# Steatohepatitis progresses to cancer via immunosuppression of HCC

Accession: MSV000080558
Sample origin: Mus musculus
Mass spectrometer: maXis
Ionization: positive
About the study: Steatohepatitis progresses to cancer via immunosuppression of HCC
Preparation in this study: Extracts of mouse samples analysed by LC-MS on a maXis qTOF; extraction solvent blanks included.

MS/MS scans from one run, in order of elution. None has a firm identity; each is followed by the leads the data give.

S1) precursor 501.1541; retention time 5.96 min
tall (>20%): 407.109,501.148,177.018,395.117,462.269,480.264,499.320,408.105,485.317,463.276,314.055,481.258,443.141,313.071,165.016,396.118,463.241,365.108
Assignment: Ion formula probably C29H25O8+. A better scan would help confirm this. Some main peaks are unassigned, so the spectrum may be mixed.

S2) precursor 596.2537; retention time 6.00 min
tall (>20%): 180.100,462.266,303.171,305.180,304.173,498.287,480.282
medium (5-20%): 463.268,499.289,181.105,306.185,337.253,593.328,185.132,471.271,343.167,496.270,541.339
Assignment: Ion formula probably C26H46NO10S2+. Confidence 0.58.
Assigned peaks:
  499.289 C26H43O9+ loss of H3NOS2
  498.287 C26H44NO6S+ loss of H2O4S
  480.282 C23H46NO5S2+
  303.171 C22H23O+
  185.132 C14H17+
  180.100 C10H14NO2+
Structure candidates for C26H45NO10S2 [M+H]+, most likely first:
  3-Sulfocholyltaurine, CC(CCC(=O)NCCS(=O)(=O)O)C1CCC2C3C(O)CC4CC(OS(=O)(=O)O)CCC4(C)C3CC(O)C12C, p=0.21
  CC(CCC(=O)NCCS(=O)(=O)O)C1CCC2C3C(OS(=O)(=O)O)C(O)C4CC(O)CCC4(C)C3CCC12C, p=0.05
  CC(CCC(=O)NCCS(=O)(=O)O)C1CCC2C3C(OS(=O)(=O)O)CC4CC(O)CCC4(C)C3CC(O)C12C, p=0.04
  something else, p=0.70

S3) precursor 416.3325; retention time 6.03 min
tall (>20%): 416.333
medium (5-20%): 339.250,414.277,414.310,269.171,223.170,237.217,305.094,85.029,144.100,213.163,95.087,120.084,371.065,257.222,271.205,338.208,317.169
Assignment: Ion formula probably C23H46NO5+. A better scan would help confirm this.

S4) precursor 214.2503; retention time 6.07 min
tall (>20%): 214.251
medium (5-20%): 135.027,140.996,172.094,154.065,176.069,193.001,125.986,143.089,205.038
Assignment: Ion formula probably C14H32N+. A better scan would help confirm this.

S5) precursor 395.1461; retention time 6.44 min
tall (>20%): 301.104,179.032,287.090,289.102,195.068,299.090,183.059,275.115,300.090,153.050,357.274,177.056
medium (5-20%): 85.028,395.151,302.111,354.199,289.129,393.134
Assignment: Ion formula probably C23H23O6+. A better scan would help confirm this. Some main peaks are unassigned, so the spectrum may be mixed.

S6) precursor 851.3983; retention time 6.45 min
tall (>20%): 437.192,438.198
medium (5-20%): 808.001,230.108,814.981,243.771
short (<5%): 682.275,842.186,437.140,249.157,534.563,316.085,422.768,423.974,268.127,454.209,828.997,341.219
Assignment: Ion formula probably C48H60NaO12+. A better scan would help confirm this. Confidence 0.77.

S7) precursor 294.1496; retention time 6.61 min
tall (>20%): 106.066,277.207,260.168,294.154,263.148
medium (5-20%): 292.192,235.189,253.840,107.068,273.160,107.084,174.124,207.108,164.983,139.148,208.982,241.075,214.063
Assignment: Fragments with one fitting formula: 139.148 C10H19+, 106.066 C7H8N+.

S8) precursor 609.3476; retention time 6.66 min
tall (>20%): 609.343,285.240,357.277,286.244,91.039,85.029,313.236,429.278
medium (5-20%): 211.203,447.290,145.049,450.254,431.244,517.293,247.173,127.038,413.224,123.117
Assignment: Neutral losses: C12H20O10 to 285.240. Fragments with one fitting formula: 123.117 C9H15+, 91.039 C3H7O3+, 85.029 C4H5O2+.

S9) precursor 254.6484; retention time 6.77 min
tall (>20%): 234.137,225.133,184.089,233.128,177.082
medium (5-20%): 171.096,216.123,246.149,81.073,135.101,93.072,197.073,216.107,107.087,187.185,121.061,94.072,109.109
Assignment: Unknown.

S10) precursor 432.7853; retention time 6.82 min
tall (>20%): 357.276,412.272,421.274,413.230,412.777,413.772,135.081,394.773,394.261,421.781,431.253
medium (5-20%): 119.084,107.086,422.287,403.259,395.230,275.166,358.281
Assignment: Neutral losses: HF to 412.777. Fragments with one fitting formula: 135.081 C9H11O+.

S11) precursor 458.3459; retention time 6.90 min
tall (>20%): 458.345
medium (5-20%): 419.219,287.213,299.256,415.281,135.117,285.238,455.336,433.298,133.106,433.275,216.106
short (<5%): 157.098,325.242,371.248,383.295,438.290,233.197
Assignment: Ion formula probably C25H48NO6+. A better scan would help confirm this.

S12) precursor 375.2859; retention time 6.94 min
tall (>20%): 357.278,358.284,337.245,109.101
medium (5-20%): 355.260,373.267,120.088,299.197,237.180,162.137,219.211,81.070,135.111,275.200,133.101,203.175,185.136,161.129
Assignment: Ion formula probably C24H39O3+. Class: Steroids and steroid derivatives. Confidence 0.86.
Assigned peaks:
  357.278 C24H37O2+ loss of H2O
  275.200 C18H27O2+
  219.211 C16H27+
  133.101 C10H13+
  109.101 C8H13+
  81.070 C6H9+

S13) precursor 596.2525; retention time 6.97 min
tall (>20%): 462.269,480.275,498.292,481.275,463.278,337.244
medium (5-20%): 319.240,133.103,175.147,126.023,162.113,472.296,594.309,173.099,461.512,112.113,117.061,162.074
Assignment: Ion formula probably C26H46NO10S2+. Confidence 0.83.
Assigned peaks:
  481.275 C26H41O8+
  319.240 C24H31+
  175.147 C13H19+
  173.099 C9H17OS+
  162.113 C7H16NO3+
  162.074 C6H12NO4+
  133.103 C7H17S+
Structure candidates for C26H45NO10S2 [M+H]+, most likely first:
  3-Sulfocholyltaurine, CC(CCC(=O)NCCS(=O)(=O)O)C1CCC2C3C(O)CC4CC(OS(=O)(=O)O)CCC4(C)C3CC(O)C12C, p=0.14
  CC(CCC(=O)NCCS(=O)(=O)O)C1CCC2C3C(OS(=O)(=O)O)CC4CC(O)CCC4(C)C3CC(O)C12C, p=0.07
  CC(CCC(=O)NCCS(=O)(=O)O)C1CCC2C3C(OS(=O)(=O)O)C(O)C4CC(O)CCC4(C)C3CCC12C, p=0.05
  something else, p=0.74

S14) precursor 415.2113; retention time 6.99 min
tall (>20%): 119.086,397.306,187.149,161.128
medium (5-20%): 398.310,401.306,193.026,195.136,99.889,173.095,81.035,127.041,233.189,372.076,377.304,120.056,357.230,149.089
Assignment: Ion formula probably C24H31O6+. A better scan would help confirm this.

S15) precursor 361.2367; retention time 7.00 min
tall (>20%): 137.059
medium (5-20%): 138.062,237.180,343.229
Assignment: C22H33O4+; most likely C22H32O4 as [M+H]+. No structure assigned. A better scan would help confirm this. Confidence 0.73.
Assigned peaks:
  137.059 C8H9O2+

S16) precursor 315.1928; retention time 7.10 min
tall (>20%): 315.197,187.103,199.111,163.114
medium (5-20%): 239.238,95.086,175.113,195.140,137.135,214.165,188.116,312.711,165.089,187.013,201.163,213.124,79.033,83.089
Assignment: Fragments with one fitting formula: 95.086 C7H11+.

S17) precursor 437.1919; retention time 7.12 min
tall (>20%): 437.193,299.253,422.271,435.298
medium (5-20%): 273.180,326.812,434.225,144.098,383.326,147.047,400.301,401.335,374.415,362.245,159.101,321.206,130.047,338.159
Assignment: Ion formula probably C24H30NaO6+. Another ion of the same compound would help confirm this. Some main peaks are unassigned, so the spectrum may be mixed.

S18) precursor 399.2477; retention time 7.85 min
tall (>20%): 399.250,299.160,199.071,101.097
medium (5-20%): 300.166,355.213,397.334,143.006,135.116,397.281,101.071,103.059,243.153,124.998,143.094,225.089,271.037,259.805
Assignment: Tentatively Tri(butoxyethyl)phosphate, CCCCOCCOP(=O)(OCCOCCCC)OCCOCCCC (C18H39O7P, [M+H]+). Confidence 0.58.
Assigned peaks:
  399.250 precursor
  299.160 C12H28O6P+
  225.089 C8H18O5P+
  199.071 C6H16O5P+
  135.116 C10H15+
  124.998 C2H6O4P+
  101.097 C6H13O+
Structure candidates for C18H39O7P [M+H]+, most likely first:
  Tri(butoxyethyl)phosphate, CCCCOCCOP(=O)(OCCOCCCC)OCCOCCCC, p=0.68
  tris[1-(2-methylpropoxy)ethyl] phosphate, CC(C)COC(C)OP(=O)(OC(C)OCC(C)C)OC(C)OCC(C)C, p=0.09
  something else, p=0.23

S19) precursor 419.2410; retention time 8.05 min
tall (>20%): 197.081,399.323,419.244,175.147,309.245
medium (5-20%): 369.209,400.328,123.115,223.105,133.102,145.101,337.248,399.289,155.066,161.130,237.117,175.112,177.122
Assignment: Composition C24H35O6+; not identified further. A better scan would help confirm this.

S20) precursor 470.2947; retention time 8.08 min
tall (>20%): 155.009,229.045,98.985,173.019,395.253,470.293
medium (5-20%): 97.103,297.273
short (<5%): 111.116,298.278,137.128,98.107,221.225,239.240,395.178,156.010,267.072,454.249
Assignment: Likely the lipid LPG O-16:1 (C22H45O8P, [M+H]+). What was isolated is the M+1 isotope of that ion. Confidence 0.80.

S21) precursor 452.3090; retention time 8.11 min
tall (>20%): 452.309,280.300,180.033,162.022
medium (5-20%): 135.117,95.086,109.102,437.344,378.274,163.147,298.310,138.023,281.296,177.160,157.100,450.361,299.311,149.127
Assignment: Ion formula probably C22H47NO6P+. A better scan would help confirm this. Confidence 0.74.
Assigned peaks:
  452.309 precursor
  378.274 C19H41NO4P+ loss of C3H6O2
  298.310 C19H40NO+
  280.300 C19H38N+
  163.147 C12H19+
  157.100 C12H13+
  135.117 C10H15+
  95.086 C7H11+

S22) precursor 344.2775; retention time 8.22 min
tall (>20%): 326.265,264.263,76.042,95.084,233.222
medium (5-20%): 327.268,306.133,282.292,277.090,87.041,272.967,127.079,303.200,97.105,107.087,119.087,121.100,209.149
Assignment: Neutral losses: H2O to 326.265. Fragments with one fitting formula: 121.100 C9H13+.

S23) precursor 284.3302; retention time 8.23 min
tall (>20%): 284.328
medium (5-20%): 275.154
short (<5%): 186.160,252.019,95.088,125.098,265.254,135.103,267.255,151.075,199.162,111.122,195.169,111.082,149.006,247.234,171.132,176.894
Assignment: Ion formula probably C19H42N+.

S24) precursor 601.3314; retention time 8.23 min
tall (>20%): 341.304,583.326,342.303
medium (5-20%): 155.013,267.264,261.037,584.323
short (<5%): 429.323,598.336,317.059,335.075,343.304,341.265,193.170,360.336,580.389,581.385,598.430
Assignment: Likely the lipid LPI 18:0 (C27H53O12P, [M+H]+). Confidence 0.75.
Assigned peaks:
  341.304 C21H41O3+
  335.075 C9H20O11P+

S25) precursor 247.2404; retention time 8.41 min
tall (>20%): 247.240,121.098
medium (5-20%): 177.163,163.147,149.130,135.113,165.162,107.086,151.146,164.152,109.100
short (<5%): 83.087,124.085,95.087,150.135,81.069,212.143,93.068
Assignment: Composition C18H31+; not identified further. A better scan would help confirm this.
